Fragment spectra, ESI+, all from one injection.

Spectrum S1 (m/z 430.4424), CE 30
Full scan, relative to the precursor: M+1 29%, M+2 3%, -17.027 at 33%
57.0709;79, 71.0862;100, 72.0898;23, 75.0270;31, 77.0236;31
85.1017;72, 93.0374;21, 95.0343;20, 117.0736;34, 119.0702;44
By mass alone: 119.0702 C5H11O3+, 85.1017 C6H13+, 71.0862 C5H11+. Eluted at 15.8 min.

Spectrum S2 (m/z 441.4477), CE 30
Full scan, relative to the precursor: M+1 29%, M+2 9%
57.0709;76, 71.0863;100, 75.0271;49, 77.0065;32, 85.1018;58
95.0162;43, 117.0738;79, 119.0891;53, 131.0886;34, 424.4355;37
By mass alone: 85.1018 C6H13+, 71.0863 C5H11+. Eluted at 15.8 min.

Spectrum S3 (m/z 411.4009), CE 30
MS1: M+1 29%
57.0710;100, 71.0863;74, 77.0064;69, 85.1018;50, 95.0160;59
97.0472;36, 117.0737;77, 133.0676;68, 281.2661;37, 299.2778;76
By mass alone: 85.1018 C6H13+. Eluted at 15.8 min.

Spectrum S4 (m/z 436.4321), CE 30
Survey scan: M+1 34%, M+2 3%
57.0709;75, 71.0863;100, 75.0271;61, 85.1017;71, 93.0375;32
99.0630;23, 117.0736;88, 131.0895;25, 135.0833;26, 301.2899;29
By mass alone: 85.1017 C6H13+, 71.0863 C5H11+. Eluted at 15.7 min.

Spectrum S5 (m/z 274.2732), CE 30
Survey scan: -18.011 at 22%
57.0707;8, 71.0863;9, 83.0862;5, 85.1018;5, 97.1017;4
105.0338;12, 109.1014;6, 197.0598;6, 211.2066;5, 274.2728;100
By mass alone: 85.1018 C6H13+, 71.0863 C5H11+. Eluted at 15.8 min.

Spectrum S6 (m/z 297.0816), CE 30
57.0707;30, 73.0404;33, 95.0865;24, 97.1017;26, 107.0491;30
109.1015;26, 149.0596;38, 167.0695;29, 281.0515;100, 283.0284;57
By mass alone: 97.1017 C7H13+, 73.0404 C2H5N2O+. Eluted at 15.8 min.

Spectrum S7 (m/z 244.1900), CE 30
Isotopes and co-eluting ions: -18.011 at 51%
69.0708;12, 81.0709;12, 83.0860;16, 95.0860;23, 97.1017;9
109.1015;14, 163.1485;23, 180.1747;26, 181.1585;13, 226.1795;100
Fragment formulas: 180.1747 C12H22N+, 163.1485 C12H19+, 95.0860 C7H11+. C13H26NO3+; most likely C13H25NO3 as [M+H]+. No structure assigned. Class: Fatty Acyls. Eluted at 15.8 min.
Chance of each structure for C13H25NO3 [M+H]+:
- 13-amino-13-oxotridecanoic acid, NC(=O)CCCCCCCCCCCC(=O)O (in silico), p=0.21
- none of these, p=0.79

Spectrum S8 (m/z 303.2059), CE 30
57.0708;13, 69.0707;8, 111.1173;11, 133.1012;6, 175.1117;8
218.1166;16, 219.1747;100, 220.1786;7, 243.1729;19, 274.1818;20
Tentative composition C18H27N2O2+. The call may need more than this one scan. Eluted at 15.7 min.

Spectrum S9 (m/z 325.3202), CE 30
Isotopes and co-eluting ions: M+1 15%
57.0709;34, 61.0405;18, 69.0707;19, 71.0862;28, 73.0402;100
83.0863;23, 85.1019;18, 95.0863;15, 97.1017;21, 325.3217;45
Tentative composition C20H41N2O+. Another ion of the same compound would help confirm this. Eluted at 15.7 min.

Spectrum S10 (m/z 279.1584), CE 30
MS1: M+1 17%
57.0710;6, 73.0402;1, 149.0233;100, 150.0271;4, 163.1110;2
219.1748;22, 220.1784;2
Fragments: 149.0233 C8H5O3+, 57.0710 C4H9+. [M+H]+ of C16H22O4; a weak lead is Dibutyl phthalate, CCCCOC(=O)c1ccccc1C(=O)OCCCC or something close to it. Class: Benzene and substituted derivatives. Eluted at 15.7 min.
Chance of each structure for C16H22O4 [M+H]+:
- Dibutyl phthalate, CCCCOC(=O)c1ccccc1C(=O)OCCCC, p=0.54
- Diisobutyl phthalate, CC(C)COC(=O)c1ccccc1C(=O)OCC(C)C, p=0.11
- none of these, p=0.35

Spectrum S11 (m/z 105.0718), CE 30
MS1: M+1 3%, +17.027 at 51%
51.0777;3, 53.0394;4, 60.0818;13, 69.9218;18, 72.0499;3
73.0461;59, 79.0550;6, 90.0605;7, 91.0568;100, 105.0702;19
Precursor loses CH4O to 73.0461. By mass alone: 79.0550 C6H7+. Eluted at 15.8 min.

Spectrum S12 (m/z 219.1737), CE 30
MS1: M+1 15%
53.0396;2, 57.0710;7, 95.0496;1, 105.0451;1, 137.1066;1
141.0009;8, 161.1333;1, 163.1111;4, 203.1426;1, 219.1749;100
Tentative composition C15H23O+. Eluted at 15.8 min.

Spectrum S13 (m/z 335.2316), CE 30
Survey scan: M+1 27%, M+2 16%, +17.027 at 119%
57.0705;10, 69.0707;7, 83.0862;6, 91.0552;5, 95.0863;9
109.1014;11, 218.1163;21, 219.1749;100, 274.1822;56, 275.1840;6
By mass alone: 109.1014 C8H13+, 95.0863 C7H11+, 57.0705 C4H9+. Eluted at 15.7 min.

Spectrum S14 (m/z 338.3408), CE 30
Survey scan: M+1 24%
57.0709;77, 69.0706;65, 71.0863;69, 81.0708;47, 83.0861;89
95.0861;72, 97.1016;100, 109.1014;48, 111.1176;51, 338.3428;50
Fragment formulas: 97.1016 C7H13+, 95.0861 C7H11+, 83.0861 C6H11+, 57.0709 C4H9+. C22H44NO+; most likely C22H43NO as [M+H]+. No structure assigned. Class: Fatty Acyls. Eluted at 15.8 min.

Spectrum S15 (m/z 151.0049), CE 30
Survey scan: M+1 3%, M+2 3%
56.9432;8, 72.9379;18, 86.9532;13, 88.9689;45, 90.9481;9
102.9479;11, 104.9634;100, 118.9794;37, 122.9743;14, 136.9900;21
Reads as inorganic or metal-containing ion. Eluted at 15.7 min.

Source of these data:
Sample origin: Homo sapiens
Instrument: Agilent 6545 QTOF
Sample metadata: extract: 80% methanol; strain: MDA-MB-231; material: breast cancer cells; genotype: control (empty vector); chromatography: Reversed phase; Agilent InfityLab Poroshell 120 SB-C18 (100 x 2.1mm, 2.7um)
Data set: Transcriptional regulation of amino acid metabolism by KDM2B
